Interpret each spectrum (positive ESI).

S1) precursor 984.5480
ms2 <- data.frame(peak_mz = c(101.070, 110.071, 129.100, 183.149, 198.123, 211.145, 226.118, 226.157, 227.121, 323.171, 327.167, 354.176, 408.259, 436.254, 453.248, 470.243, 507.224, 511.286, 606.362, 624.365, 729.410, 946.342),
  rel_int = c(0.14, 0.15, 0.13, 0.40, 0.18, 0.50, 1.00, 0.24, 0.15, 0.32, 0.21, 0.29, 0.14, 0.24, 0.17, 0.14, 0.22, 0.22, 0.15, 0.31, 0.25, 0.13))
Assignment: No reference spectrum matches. Formula: undetermined. By mass alone: 110.071 C5H8N3+. Commonly read as 110.071 (histidine immonium), though other structures fit. RT = 5.0 min

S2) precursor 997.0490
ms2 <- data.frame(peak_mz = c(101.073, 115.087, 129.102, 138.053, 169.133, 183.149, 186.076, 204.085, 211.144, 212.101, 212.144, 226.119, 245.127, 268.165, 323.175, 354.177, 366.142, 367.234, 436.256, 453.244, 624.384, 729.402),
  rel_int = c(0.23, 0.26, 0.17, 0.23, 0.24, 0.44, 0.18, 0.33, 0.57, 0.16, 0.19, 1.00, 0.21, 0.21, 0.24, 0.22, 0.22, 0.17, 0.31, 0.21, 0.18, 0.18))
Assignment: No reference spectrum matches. Formula: undetermined. By mass alone: 129.102 C6H13N2O+, 115.087 C5H11N2O+. RT = 5.0 min

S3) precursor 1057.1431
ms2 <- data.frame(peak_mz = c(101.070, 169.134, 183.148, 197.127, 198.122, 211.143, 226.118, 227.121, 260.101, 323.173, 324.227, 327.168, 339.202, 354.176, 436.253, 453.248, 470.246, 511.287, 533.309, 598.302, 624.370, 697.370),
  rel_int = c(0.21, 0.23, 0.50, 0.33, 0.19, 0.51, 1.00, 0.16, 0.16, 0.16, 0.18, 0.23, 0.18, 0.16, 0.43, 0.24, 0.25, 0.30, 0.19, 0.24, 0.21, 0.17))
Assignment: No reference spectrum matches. Formula: undetermined. By mass alone: 169.134 C9H17N2O+, 101.070 C4H9N2O+. RT = 5.1 min

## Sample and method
Species: Homo sapiens
Acquired on: maXis
Material: breast milk
Extract: methanol-water (4:1)
Clinical group: healthy
Method: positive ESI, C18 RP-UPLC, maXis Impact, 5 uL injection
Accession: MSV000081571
